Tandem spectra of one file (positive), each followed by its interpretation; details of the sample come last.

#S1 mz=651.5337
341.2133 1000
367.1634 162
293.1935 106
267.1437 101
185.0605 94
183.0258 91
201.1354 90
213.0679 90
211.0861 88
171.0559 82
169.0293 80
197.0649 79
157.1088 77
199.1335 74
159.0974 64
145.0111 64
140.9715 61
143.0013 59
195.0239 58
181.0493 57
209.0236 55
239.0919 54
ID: The ion is C43H71O4+. This scan alone may not settle the call. Eluted at 16.8 min.

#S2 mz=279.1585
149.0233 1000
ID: Tentatively Dibutyl phthalate, CCCCOC(=O)c1ccccc1C(=O)OCCCC or a related isomer (C16H22O4, [M+H]+). Eluted at 16.6 min.
Peak formulas, by exact mass: 149.0233 = C8H5O3+
Structure candidates for C16H22O4 [M+H]+, most likely first: Dibutyl phthalate, CCCCOC(=O)c1ccccc1C(=O)OCCCC, p=0.52 | Diisobutyl phthalate, CC(C)COC(=O)c1ccccc1C(=O)OCC(C)C, p=0.07 | MEHP, CCCCC(CC)COC(=O)c1ccccc1C(=O)O, p=0.05 | something else, p=0.36

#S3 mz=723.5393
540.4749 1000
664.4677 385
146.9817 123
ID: Tentatively the lipid SM 34:2;O2 (C39H77N2O6P, [M+Na]+). Eluted at 16.5 min.
Peak formulas, by exact mass: 146.9817 = C2H5NaO4P+ | 664.4677 = C36H68NNaO6P+ (C3H9N lost)

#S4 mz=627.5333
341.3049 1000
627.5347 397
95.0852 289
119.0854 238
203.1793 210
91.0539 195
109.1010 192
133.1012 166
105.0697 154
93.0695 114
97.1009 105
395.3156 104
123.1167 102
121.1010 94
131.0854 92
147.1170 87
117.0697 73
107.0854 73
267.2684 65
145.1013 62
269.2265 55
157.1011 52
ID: Tentative composition C41H71O4+. Eluted at 17.1 min.
Peak formulas, by exact mass: 91.0539 = C7H7+ | 93.0695 = C7H9+ | 95.0852 = C7H11+ | 97.1009 = C7H13+ | 105.0697 = C8H9+ | 107.0854 = C8H11+ | 109.1010 = C8H13+ | 117.0697 = C9H9+ | 119.0854 = C9H11+ | 121.1010 = C9H13+ | 123.1167 = C9H15+ | 131.0854 = C10H11+ | 133.1012 = C10H13+ | 145.1013 = C11H13+ | 147.1170 = C11H15+ | 157.1011 = C12H13+ | 203.1793 = C15H23+ | 267.2684 = C18H35O+ | 269.2265 = C20H29+ | 341.3049 = C21H41O3+ | 395.3156 = C24H43O4+ | 627.5347 = C41H71O4+ (precursor)

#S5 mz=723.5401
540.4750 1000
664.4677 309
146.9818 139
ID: Tentatively the lipid SM 34:2;O2 (C39H77N2O6P, [M+Na]+). Eluted at 16.8 min.
Peak formulas, by exact mass: 146.9818 = C2H5NaO4P+ | 664.4677 = C36H68NNaO6P+ (C3H9N lost)

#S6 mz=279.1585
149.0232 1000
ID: C16H23O4+; most likely C16H22O4 as [M+H]+. No structure assigned. Eluted at 16.2 min.
Peak formulas, by exact mass: 149.0232 = C8H5O3+
Structure candidates for C16H22O4 [M+H]+, most likely first: Diisobutyl phthalate, CC(C)COC(=O)c1ccccc1C(=O)OCC(C)C, p=0.29 | Dibutyl phthalate, CCCCOC(=O)c1ccccc1C(=O)OCCCC, p=0.08 | Octyl hydrogen phthalate, CCCCCCCCOC(=O)c1ccccc1C(=O)O, p=0.06 | something else, p=0.57

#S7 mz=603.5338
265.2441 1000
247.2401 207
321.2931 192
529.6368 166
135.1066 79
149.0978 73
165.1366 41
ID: The ion is C39H71O4+. This scan alone may not settle the call. Eluted at 17.1 min.

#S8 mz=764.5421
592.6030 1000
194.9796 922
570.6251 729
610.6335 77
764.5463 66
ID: Tentative composition C40H79NO10P+. This scan alone may not settle the call. Some main peaks are unassigned, so the spectrum may be mixed. Eluted at 16.3 min.

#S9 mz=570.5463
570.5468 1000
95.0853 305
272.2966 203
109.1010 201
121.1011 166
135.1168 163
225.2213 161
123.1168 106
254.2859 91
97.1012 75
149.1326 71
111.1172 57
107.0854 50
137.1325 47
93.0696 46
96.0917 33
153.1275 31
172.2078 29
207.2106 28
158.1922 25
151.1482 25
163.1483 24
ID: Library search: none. No formula scored well. Fragments with one fitting formula: 163.1483 C12H19+, 153.1275 C10H17O+, 151.1482 C11H19+, 149.1326 C11H17+, 137.1325 C10H17+, 135.1168 C10H15+, 123.1168 C9H15+, 121.1011 C9H13+, 111.1172 C8H15+, 109.1010 C8H13+, 107.0854 C8H11+, 97.1012 C7H13+, 95.0853 C7H11+, 93.0696 C7H9+. Eluted at 16.0 min.

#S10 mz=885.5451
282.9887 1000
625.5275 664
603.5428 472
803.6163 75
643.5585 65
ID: The ion is C45H83NaO13P+. This scan alone may not settle the call. Eluted at 17.1 min.

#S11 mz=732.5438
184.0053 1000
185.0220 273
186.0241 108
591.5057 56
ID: Tentative composition C40H77NO8P+. What was isolated is the M+2 isotope of that ion. Eluted at 17.0 min.

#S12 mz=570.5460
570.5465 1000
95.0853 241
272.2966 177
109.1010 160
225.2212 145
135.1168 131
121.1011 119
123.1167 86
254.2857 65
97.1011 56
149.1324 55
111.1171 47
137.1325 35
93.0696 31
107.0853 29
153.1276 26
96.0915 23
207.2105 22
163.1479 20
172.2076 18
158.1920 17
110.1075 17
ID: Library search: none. No formula scored well. Fragments with one fitting formula: 163.1479 C12H19+, 153.1276 C10H17O+, 149.1324 C11H17+, 137.1325 C10H17+, 135.1168 C10H15+, 123.1167 C9H15+, 121.1011 C9H13+, 111.1171 C8H15+, 109.1010 C8H13+, 107.0853 C8H11+, 97.1011 C7H13+, 95.0853 C7H11+, 93.0696 C7H9+. Eluted at 16.2 min.

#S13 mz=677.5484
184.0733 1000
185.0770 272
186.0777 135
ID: Tentative composition C37H76N2O6P+. What was isolated is the M+2 isotope of that ion. Eluted at 16.0 min.

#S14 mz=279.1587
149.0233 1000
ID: C16H23O4+; most likely C16H22O4 as [M+H]+. No structure assigned. Class: Benzene and substituted derivatives. Eluted at 16.7 min.
Peak formulas, by exact mass: 149.0233 = C8H5O3+
Structure candidates for C16H22O4 [M+H]+, most likely first: Dibutyl phthalate, CCCCOC(=O)c1ccccc1C(=O)OCCCC, p=0.27 | Diisobutyl phthalate, CC(C)COC(=O)c1ccccc1C(=O)OCC(C)C, p=0.07 | Octyl hydrogen phthalate, CCCCCCCCOC(=O)c1ccccc1C(=O)O, p=0.07 | something else, p=0.59

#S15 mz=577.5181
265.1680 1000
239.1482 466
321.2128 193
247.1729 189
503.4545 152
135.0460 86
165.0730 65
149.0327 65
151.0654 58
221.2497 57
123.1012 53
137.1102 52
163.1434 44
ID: The ion is C37H69O4+. This scan alone may not settle the call. Eluted at 16.8 min.

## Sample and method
Sample origin: Homo sapiens
Instrument: LTQ Velos ETD
Sample: material: blood plasma; clinical group: undiagnosed disease network participant (proband or relative); method: LC-MS/MS lipidomics positive mode
Data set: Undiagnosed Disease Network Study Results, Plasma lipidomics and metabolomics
